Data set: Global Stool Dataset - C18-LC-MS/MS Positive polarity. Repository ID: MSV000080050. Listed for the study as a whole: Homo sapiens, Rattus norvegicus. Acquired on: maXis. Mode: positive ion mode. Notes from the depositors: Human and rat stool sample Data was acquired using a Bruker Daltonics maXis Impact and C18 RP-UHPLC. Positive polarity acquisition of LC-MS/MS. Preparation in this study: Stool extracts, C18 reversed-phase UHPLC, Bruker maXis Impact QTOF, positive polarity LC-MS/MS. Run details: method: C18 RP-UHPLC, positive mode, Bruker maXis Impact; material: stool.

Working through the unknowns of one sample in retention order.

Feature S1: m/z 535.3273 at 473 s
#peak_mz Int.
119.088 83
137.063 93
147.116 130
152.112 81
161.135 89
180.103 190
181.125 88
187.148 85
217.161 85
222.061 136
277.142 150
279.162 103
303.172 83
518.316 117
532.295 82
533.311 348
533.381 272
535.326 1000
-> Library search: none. No formula scored well.

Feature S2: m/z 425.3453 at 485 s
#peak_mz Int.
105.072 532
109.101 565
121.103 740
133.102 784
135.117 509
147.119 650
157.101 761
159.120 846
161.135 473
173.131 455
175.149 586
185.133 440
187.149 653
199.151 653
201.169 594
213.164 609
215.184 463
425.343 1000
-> Tentative composition C29H45O2+.
Peaks:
105.072 C8H9+
109.101 C8H13+
121.103 C9H13+
133.102 C10H13+
135.117 C10H15+
147.119 C11H15+
157.101 C12H13+
161.135 C12H17+
175.149 C13H19+
185.133 C14H17+
187.149 C14H19+
199.151 C15H19+
213.164 C16H21+
425.343 C29H45O2+ precursor
Candidates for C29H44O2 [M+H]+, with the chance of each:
CC(=O)OC1CCC2(C)C(=CCC3C2CCC2(C)C(=C(C)CCC=C(C)C)CCC32)C1: 19%
CC(=O)OC1CCC2(C)C(=CCC3C2CCC2(C)C(C(C)C=CC=C(C)C)CCC32)C1: 9%
CC(=O)OC1CCC2(C)C(=CCC3C2CCC2(C)C(C(C)=CCC=C(C)C)CCC32)C1: 8%
other: 64%

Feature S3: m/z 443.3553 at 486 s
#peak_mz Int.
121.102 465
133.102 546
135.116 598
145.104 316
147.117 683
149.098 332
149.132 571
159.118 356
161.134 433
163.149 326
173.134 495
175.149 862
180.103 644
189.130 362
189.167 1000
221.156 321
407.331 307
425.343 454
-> Tentative composition C29H47O3+.
Peaks:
121.102 C9H13+
133.102 C10H13+
135.116 C10H15+
147.117 C11H15+
149.098 C10H13O+
149.132 C11H17+
159.118 C12H15+
161.134 C12H17+
163.149 C12H19+
173.134 C13H17+
175.149 C13H19+
189.130 C13H17O+
189.167 C14H21+
221.156 C14H21O2+
407.331 C29H43O+
425.343 C29H45O2+
Candidates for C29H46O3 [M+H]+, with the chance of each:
C=C(C)C1CCCC(CCC2C(=C)CCC3C(C)(C)C(=O)CCC23C)C1(C)CCC(=O)O: 9%
Clerodolone, C=C(C)C1(O)CCC2CCC3(C)C(C(=O)CC4C5(C)CCC(O)C(C)(C)C5CCC43C)C21: 5%
other: 86%

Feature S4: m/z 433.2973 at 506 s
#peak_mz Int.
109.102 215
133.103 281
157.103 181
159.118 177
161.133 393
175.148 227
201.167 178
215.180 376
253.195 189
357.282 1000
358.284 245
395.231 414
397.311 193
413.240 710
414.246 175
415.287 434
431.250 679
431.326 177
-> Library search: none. No formula scored well. Losses from the precursor: H2O to 415.287.

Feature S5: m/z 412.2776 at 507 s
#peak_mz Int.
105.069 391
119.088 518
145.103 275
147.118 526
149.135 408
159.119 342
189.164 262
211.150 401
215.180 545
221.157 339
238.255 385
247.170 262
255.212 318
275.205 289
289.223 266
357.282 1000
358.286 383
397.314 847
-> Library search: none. No formula scored well.

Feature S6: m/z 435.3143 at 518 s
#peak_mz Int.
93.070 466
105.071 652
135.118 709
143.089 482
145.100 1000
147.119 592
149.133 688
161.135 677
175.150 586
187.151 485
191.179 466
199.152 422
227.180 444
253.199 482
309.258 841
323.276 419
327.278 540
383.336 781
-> Tentative composition C26H43O5+.
Peaks:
93.070 C7H9+
105.071 C8H9+
135.118 C10H15+
147.119 C11H15+
149.133 C11H17+
161.135 C12H17+
175.150 C13H19+
187.151 C14H19+
191.179 C14H23+
227.180 C17H23+
309.258 C23H33+
323.276 C24H35+
Candidates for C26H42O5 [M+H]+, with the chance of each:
CC(=O)OC1CC2CC(O)CCC2(C)C2CCC3(C)C(C(C)CCC(=O)O)CCC3C12: 4%
CC(=O)OC1CCC2(C)C(C1)CC(O)C1C2CCC2(C)C(C(C)CCC(=O)O)CCC12: 3%
COCOC1CC2CC(=O)CCC2(C)C2CCC3(C)C(C(C)CCC(=O)O)CCC3C12: 3%
other: 90%

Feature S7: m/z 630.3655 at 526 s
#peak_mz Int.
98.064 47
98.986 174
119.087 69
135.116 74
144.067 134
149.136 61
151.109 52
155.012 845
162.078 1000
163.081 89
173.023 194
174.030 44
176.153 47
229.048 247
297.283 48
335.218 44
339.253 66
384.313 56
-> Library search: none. Candidate ion formulas, none certain: C33H53NNaO9+ (86% of fragment height).

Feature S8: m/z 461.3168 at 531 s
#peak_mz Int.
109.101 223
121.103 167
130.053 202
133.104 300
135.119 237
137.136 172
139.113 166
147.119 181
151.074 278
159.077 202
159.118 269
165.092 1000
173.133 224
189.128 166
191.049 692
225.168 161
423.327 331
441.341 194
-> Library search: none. No formula scored well. By mass alone: 135.119 C10H15+, 121.103 C9H13+.

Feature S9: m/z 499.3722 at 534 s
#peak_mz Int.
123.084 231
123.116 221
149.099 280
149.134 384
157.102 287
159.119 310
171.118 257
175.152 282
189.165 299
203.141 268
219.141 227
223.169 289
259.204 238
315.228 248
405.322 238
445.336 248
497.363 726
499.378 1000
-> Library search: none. No formula scored well. Losses from the precursor: 3 H2O to 445.336. By mass alone: 149.134 C11H17+.

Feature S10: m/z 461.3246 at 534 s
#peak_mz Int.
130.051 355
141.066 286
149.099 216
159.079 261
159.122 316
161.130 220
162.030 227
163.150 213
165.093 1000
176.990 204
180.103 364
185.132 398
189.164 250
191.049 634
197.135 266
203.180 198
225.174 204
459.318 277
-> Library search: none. No formula scored well. By mass alone: 163.150 C12H19+.

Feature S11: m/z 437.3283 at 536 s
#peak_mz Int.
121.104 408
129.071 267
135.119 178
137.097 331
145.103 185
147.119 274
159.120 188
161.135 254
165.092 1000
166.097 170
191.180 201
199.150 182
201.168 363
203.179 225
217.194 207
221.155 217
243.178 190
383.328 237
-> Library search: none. No formula scored well. By mass alone: 135.119 C10H15+, 121.104 C9H13+.

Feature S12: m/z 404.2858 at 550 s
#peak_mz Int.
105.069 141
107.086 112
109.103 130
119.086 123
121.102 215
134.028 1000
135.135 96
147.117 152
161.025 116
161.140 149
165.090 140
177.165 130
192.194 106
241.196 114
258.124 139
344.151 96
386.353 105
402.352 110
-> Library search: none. No formula scored well. By mass alone: 161.140 C6H17N4O+, 109.103 C8H13+.

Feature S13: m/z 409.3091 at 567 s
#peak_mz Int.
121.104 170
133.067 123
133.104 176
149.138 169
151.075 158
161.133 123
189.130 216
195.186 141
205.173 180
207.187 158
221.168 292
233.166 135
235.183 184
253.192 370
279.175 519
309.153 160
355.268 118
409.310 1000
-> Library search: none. Candidate ion formulas, none certain: C23H41N2O4+ (82% of fragment height). The first would be C23H40N2O4 as [M+H]+. If C23H41N2O4+: fragment formulas: 279.175 C15H23N2O3+, 253.192 C14H25N2O2+, 235.183 C14H23N2O+, 233.166 C14H21N2O+, 221.168 C13H21N2O+, 207.187 C13H23N2+, 205.173 C13H21N2+, 195.186 C12H23N2+, 189.130 C13H17O+, 161.133 C12H17+, 151.075 C9H11O2+, 133.104 C10H13+, 133.067 C9H9O+, 121.104 C9H13+.

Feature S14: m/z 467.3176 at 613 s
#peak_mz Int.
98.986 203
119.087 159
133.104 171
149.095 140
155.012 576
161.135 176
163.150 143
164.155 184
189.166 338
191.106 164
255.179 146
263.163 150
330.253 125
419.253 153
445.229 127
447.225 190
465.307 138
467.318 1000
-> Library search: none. No formula scored well. By mass alone: 163.150 C12H19+.

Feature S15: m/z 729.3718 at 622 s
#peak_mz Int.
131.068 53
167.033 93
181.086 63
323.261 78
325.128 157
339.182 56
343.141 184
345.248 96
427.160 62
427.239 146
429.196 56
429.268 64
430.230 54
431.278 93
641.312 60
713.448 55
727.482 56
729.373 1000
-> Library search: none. No formula scored well.

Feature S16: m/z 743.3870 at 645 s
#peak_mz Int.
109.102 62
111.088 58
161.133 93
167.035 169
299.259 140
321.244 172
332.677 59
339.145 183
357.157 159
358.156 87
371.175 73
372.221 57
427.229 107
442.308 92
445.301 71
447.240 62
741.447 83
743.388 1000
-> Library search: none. No formula scored well.

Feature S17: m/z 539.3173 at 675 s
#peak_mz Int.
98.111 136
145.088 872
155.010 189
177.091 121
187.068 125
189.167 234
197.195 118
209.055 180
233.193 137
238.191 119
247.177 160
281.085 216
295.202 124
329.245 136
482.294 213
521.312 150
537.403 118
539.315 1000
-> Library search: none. Candidate ion formulas, none certain: C28H47N2O6S+ (79% of fragment height).

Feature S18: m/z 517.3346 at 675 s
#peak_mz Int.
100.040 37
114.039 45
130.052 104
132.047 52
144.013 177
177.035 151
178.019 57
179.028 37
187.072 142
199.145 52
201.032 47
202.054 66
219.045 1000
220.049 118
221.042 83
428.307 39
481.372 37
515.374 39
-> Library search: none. Candidate ion formulas, none certain: C26H49N2O6S+ (93% of fragment height).

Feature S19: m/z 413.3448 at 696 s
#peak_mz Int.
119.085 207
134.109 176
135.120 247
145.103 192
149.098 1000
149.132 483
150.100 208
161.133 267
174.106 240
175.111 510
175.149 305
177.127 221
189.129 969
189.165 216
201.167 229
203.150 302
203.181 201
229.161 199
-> Tentative composition C28H45O2+.
Peaks:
119.085 C9H11+
145.103 C11H13+
149.098 C10H13O+
149.132 C11H17+
161.133 C12H17+
175.111 C12H15O+
175.149 C13H19+
177.127 C12H17O+
189.129 C13H17O+
189.165 C14H21+
201.167 C15H21+
203.181 C15H23+
229.161 C16H21O+

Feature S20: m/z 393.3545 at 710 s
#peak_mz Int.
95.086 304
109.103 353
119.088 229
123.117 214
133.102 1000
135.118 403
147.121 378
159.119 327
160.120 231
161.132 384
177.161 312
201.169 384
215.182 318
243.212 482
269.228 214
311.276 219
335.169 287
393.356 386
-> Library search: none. Candidate ion formulas, none certain: C29H45+ (67% of fragment height). If C29H45+: fragment formulas: 311.276 C23H35+, 269.228 C20H29+, 243.212 C18H27+, 215.182 C16H23+, 161.132 C12H17+, 159.119 C12H15+, 135.118 C10H15+, 133.102 C10H13+, 123.117 C9H15+, 119.088 C9H11+, 109.103 C8H13+, 95.086 C7H11+.

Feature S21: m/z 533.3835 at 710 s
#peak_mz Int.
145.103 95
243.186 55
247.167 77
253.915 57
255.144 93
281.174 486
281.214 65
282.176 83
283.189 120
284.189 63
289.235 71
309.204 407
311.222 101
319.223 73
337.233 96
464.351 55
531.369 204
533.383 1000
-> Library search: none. Candidate ion formulas, none certain: C27H53N2O8+ (88% of fragment height).

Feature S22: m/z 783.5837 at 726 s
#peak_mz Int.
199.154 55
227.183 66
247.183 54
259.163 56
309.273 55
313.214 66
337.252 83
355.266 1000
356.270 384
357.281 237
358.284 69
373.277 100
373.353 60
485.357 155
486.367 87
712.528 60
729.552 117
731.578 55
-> Tentative composition C48H79O8+.
Peaks:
227.183 C17H23+
337.252 C24H33O+
355.266 C24H35O2+
357.281 C24H37O2+
373.277 C24H37O3+
373.353 C26H45O+
729.552 C48H73O5+
Candidates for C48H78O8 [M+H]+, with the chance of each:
CC(CCC(=O)OC1CCC2(C)C(C1)CC(O)C1C2CC(O)C2(C)C(C(C)CCC(=O)O)CCC12)C1CCC2C3CCC4CC(O)CCC4(C)C3CC(O)C12C: 32%
CC(CCC(=O)O)C1CCC2C3C(O)CC4CC(OC(=O)CCC(C)C5CCC6C7C(O)CC8CC(O)CCC8(C)C7CC(O)C56C)CCC4(C)C3CCC12C: 5%
CC(CCC(=O)OC1CCC2(C)C(C1)CC(O)C1C2CC(O)C2(C)C(C(C)CCC(=O)O)CCC12)C1CCC2C3C(O)CC4CC(O)CCC4(C)C3CCC12C: 4%
other: 59%

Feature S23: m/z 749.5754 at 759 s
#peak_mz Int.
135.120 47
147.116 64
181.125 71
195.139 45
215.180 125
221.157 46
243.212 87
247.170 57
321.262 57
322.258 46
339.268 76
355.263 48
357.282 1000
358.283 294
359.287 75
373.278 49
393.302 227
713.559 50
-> Tentative composition C48H77O6+. This scan alone may not settle the call.
Peaks:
147.116 C11H15+
181.125 C11H17O2+
195.139 C12H19O2+
215.180 C16H23+
221.157 C14H21O2+
243.212 C18H27+
247.170 C16H23O2+
339.268 C24H35O+
355.263 C24H35O2+
357.282 C24H37O2+
373.278 C24H37O3+
393.302 C24H41O4+
713.559 C48H73O4+
